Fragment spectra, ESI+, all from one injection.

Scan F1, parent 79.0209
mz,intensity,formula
44.9802,54,CHS+ (CH6O lost)
46.9954,100,CH3S+ (CH4O lost)
51.0214,8,
53.9404,7,
55.9351,45,
56.9648,73,
62.0179,9,
62.9891,21,CH3OS+ (CH4 lost)
63.9978,26,
79.0215,7,C2H7OS+ (precursor)
Call: Composition C2H7OS+; not identified further. Estimated probability 0.95. Observed at 1.8 min.

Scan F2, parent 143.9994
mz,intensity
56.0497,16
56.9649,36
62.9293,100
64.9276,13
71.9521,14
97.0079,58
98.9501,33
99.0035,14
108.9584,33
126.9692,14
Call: Reads as inorganic or metal-containing ion. Estimated probability 0.80. Observed at 1.9 min.

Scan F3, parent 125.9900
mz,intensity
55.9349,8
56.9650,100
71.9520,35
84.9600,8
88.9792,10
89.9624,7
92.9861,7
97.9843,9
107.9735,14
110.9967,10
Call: Reads as inorganic or metal-containing ion. Estimated probability 0.80. Observed at 2.0 min.

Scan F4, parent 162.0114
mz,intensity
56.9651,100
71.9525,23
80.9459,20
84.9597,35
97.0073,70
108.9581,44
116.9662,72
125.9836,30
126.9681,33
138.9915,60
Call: Reads as inorganic or metal-containing ion. Estimated probability 0.80. Observed at 2.0 min.

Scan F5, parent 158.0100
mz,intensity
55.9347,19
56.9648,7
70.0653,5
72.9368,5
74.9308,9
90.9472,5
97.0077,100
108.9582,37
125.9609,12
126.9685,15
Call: Reads as calcium adduct ion (CaC2H9NO3Na+). Estimated probability 0.53. Observed at 2.0 min.

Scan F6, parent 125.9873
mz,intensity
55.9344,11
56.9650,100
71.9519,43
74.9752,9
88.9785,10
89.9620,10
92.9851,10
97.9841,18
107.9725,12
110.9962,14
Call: Reads as inorganic or metal-containing ion. Estimated probability 0.80. Observed at 2.1 min.

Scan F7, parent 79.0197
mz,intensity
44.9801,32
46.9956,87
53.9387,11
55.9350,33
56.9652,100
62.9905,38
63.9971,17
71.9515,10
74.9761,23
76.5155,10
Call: C2H7OS+; most likely C2H6OS as [M+H]+. No structure assigned. Much of the strong signal is not assigned to this ion. Observed at 2.2 min.

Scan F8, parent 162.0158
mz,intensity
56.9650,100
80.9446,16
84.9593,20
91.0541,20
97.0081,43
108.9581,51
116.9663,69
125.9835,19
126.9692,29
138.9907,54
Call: Reads as inorganic or metal-containing ion. Estimated probability 0.80. Observed at 2.3 min.

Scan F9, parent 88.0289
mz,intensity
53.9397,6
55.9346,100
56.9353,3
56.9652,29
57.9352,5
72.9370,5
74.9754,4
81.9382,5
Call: Reads as inorganic or metal-containing ion. Estimated probability 0.80. Observed at 2.4 min.

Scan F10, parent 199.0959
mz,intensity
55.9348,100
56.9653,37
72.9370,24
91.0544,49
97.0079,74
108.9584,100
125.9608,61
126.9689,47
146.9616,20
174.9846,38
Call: Tentative composition C10H15O4+. The call may need more than this one scan. Much of the strong signal is not assigned to this ion. Observed at 2.4 min.

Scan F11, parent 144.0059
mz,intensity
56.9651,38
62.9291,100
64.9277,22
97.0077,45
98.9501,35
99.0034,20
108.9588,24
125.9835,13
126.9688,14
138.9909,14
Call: Reads as inorganic or metal-containing ion. Estimated probability 0.80. Observed at 2.5 min.

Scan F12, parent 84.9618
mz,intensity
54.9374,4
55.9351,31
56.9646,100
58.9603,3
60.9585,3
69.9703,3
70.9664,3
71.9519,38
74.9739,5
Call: Reads as inorganic or metal-containing ion. Estimated probability 0.80. Observed at 2.7 min.

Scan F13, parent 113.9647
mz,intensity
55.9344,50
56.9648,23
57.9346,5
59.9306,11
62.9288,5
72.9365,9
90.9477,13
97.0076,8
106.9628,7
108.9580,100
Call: Reads as inorganic or metal-containing ion. Estimated probability 0.65. Observed at 2.8 min.

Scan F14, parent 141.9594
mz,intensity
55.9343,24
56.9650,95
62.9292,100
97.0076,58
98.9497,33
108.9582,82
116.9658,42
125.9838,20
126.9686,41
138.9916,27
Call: Reads as inorganic or metal-containing ion. Estimated probability 0.65. Observed at 2.8 min.

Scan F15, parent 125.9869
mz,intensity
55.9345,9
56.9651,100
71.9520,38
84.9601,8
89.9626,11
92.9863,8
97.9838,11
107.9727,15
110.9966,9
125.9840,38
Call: Reads as inorganic or metal-containing ion. Estimated probability 0.80. Observed at 2.9 min.

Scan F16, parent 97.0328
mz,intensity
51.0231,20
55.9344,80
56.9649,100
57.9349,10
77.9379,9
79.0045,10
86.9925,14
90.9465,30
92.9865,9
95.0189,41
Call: Tentative composition C2H9O2S+. This ion alone may not settle the call. Much of the strong signal is not assigned to this ion. Observed at 2.9 min.

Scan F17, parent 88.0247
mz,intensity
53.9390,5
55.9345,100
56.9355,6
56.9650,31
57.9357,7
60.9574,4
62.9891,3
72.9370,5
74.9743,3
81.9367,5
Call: Reads as inorganic or metal-containing ion. Estimated probability 0.80. Observed at 2.9 min.

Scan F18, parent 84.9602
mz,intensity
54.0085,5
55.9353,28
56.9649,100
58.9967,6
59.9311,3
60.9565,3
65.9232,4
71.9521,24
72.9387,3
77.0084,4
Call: Reads as inorganic or metal-containing ion. Estimated probability 0.80. Observed at 2.9 min.

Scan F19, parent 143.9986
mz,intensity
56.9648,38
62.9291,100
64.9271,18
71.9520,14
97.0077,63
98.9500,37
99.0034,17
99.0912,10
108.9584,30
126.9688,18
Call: Reads as inorganic or metal-containing ion. Estimated probability 0.80. Observed at 3.0 min.

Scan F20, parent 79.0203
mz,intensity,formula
44.9794,65,CHS+ (CH6O lost)
46.9953,67,CH3S+ (CH4O lost)
47.9650,9,
47.9956,13,
48.9757,10,HOS+ (C2H6 lost)
55.9336,9,
56.9651,100,
62.9911,43,CH3OS+ (CH4 lost)
63.9982,41,
74.9745,8,
Call: C2H7OS+; most likely C2H6OS as [M+H]+. No structure assigned. Estimated probability 0.71. Observed at 3.0 min.
Ranked candidates for C2H6OS [M+H]+: Dimethyl sulfoxide, C[S+](C)[O-] (0.28) | 2-Mercaptoethanol, OCCS (0.20) | not listed (0.52)

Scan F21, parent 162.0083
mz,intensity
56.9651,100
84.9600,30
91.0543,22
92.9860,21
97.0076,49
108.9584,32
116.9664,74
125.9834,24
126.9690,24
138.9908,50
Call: Reads as inorganic or metal-containing ion. Estimated probability 0.80. Observed at 3.0 min.

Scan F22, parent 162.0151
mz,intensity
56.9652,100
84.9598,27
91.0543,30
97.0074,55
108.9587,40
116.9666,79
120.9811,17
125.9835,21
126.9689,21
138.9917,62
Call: Reads as inorganic or metal-containing ion. Estimated probability 0.80. Observed at 3.0 min.

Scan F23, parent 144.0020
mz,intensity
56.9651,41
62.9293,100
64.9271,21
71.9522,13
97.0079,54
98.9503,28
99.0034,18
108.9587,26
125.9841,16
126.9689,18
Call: Reads as inorganic or metal-containing ion. Estimated probability 0.80. Observed at 3.1 min.

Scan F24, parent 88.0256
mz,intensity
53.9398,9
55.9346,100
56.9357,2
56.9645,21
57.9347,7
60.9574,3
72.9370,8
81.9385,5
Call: Reads as inorganic or metal-containing ion. Estimated probability 0.80. Observed at 3.2 min.

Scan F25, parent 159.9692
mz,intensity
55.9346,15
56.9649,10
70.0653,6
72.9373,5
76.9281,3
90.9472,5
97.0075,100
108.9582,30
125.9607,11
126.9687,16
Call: Reads as inorganic or metal-containing ion. Estimated probability 0.80. Observed at 3.2 min.

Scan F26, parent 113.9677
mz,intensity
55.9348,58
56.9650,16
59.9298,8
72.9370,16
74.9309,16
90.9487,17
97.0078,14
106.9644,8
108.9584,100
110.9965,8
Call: Reads as inorganic or metal-containing ion. Estimated probability 0.80. Observed at 3.3 min.

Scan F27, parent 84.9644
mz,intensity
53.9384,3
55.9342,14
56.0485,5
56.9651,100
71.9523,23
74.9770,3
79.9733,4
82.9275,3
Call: Reads as inorganic or metal-containing ion. Estimated probability 0.80. Observed at 3.4 min.

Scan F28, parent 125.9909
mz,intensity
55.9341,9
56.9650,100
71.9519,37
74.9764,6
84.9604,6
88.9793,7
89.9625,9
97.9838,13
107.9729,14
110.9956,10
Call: Reads as inorganic or metal-containing ion. Estimated probability 0.80. Observed at 3.5 min.

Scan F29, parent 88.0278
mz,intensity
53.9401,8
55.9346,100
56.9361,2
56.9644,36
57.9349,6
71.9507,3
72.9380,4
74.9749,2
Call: Reads as inorganic or metal-containing ion. Estimated probability 0.80. Observed at 3.6 min.

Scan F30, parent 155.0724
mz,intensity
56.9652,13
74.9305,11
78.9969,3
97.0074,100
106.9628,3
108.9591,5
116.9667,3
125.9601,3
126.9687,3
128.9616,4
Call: Reads as calcium adduct ion (CaC5H13N3+). Estimated probability 0.52. Observed at 3.7 min.

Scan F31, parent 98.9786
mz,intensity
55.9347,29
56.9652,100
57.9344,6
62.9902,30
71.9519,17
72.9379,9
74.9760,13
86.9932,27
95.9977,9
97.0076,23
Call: Reads as inorganic or metal-containing ion. Estimated probability 0.80. Observed at 3.8 min.

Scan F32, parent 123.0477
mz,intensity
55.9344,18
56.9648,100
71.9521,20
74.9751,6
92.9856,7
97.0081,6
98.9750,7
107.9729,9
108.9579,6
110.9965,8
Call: Reads as calcium adduct ion (CaC6H11+). Estimated probability 0.72. Observed at 3.9 min.

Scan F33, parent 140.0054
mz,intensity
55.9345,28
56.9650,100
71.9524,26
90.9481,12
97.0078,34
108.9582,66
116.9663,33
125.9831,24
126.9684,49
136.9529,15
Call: Reads as inorganic or metal-containing ion. Estimated probability 0.80. Observed at 4.0 min.

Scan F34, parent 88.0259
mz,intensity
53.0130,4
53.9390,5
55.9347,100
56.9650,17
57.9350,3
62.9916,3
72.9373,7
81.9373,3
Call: Reads as inorganic or metal-containing ion. Estimated probability 0.80. Observed at 4.1 min.

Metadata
Sample origin: Psiadia dentata
Study design: Leaves of the endemic Reunion Island plant Psiadia dentata were extracted with ethyl acetate and fractionated into isohexane and methanolic fractions. Fractions were profiled by UHPLC-QTOF MS/MS for molecular networking and dereplication of flavonoids, coumarins and diterpenoids.
Preparation in this study: Leaves dried, ASE extraction with ethyl acetate, fractionated into isohexane and methanol fractions; UHPLC-DAD-ESI-QTOF-MS/MS, positive mode, MS2 at 20 and 40 eV collision energy.
Method: MS/MS collision energy 40 eV, positive mode
Material: leaves
Dataset: LC-MS/MS analysis of Psiadia dentata from Reunion Island
